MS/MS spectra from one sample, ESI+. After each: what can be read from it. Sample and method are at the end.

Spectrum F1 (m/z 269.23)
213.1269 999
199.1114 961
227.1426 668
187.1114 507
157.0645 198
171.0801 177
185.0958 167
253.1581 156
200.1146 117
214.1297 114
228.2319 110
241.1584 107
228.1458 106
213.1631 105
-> No formula scored well. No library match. Elutes at 54.2 min.

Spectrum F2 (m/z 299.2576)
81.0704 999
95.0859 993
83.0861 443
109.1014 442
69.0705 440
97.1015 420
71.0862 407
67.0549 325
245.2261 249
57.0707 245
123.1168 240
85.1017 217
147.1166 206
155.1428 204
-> Small ions: 155.1428 C10H19O+, 123.1168 C9H15+, 109.1014 C8H13+, 97.1015 C7H13+, 95.0859 C7H11+. No formula scored well. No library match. Elutes at 54.2 min.

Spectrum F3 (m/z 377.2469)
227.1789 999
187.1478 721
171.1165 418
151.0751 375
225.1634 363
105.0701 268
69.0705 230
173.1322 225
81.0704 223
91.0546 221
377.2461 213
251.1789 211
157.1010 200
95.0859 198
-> Small ions: 173.1322 C13H17+, 171.1165 C13H15+, 157.1010 C12H13+, 105.0701 C8H9+, 95.0859 C7H11+, 91.0546 C7H7+. No formula scored well. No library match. Elutes at 54.2 min.

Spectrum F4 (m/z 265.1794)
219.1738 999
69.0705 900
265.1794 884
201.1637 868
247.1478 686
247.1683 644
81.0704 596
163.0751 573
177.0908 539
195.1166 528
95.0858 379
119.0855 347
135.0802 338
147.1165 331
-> Small ions: 147.1165 C11H15+, 135.0802 C9H11O+, 119.0855 C9H11+, 95.0858 C7H11+. No formula scored well. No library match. Elutes at 54.2 min.

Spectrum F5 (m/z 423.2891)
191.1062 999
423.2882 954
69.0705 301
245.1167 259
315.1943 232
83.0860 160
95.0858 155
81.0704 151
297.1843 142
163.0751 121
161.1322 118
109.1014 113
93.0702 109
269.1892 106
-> Small ions: 161.1322 C12H17+, 109.1014 C8H13+, 95.0858 C7H11+, 93.0702 C7H9+. No formula scored well. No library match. Elutes at 54.2 min.

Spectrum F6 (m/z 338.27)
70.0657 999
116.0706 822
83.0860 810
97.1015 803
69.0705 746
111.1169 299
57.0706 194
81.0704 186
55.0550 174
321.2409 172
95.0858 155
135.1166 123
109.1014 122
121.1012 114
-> Small ions: 135.1166 C10H15+, 116.0706 C5H10NO2+, 111.1169 C8H15+, 109.1014 C8H13+, 97.1015 C7H13+, 95.0858 C7H11+. No formula scored well. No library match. Elutes at 54.2 min.

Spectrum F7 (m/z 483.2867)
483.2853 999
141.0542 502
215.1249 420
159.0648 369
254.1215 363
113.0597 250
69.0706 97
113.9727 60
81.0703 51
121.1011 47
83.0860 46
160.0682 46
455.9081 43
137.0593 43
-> Small ions: 159.0648 C7H11O4+, 141.0542 C7H9O3+, 113.0597 C6H9O2+. No formula scored well. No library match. Elutes at 54.2 min.

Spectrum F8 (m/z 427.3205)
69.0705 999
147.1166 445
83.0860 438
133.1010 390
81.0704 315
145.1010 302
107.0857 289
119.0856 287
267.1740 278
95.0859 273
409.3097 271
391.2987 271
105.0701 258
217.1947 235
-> Small ions: 147.1166 C11H15+, 145.1010 C11H13+, 133.1010 C10H13+, 119.0856 C9H11+, 107.0857 C8H11+, 105.0701 C8H9+, 95.0859 C7H11+. No formula scored well. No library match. Elutes at 54.2 min.

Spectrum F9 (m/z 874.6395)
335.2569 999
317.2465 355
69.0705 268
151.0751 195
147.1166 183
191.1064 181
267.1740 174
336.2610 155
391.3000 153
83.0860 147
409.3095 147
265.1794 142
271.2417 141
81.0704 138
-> Small ions: 151.0751 C9H11O2+, 147.1166 C11H15+. No formula scored well. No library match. Elutes at 54.2 min.

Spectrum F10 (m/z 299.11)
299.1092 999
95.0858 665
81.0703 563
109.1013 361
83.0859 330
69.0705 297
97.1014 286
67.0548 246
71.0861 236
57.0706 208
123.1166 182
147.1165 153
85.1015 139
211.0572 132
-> Small ions: 147.1165 C11H15+, 109.1013 C8H13+, 97.1014 C7H13+, 95.0858 C7H11+, 85.1015 C6H13+. No formula scored well. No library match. Elutes at 54.2 min.

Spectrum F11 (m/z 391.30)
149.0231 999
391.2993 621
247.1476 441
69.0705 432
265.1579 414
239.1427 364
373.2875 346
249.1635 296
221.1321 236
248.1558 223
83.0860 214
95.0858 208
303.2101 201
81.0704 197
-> Small ions: 95.0858 C7H11+. No formula scored well. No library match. Elutes at 54.2 min.

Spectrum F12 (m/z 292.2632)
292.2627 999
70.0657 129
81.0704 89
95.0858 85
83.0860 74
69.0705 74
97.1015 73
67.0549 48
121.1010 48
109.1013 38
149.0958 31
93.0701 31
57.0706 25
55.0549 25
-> Small ions: 149.0958 C10H13O+, 109.1013 C8H13+, 97.1015 C7H13+, 95.0858 C7H11+, 93.0701 C7H9+. No formula scored well. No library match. Elutes at 54.3 min.

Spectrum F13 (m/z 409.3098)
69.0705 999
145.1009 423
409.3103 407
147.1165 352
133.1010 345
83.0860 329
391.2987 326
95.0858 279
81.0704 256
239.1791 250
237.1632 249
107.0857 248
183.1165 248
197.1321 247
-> Small ions: 147.1165 C11H15+, 145.1009 C11H13+, 133.1010 C10H13+, 107.0857 C8H11+, 95.0858 C7H11+. No formula scored well. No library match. Elutes at 54.3 min.

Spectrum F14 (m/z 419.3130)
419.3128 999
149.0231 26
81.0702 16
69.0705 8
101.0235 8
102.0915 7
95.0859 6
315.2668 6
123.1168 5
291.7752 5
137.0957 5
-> Small ions: 137.0957 C9H13O+, 123.1168 C9H15+, 102.0915 C5H12NO+, 101.0235 C4H5O3+, 95.0859 C7H11+, 81.0702 C6H9+. No formula scored well. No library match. Elutes at 54.3 min.

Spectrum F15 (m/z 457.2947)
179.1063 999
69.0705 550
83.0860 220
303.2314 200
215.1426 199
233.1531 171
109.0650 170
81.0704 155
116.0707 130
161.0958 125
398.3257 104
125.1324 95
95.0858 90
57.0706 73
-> Small ions: 125.1324 C9H17+, 116.0707 C5H10NO2+, 109.0650 C7H9O+, 95.0858 C7H11+. No formula scored well. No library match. Elutes at 54.3 min.

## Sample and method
Organism: Aspergillus wentii
Instrument: Q Exactive
Title: FAC-MS A terreus
Tags: FAC-MS
Accession: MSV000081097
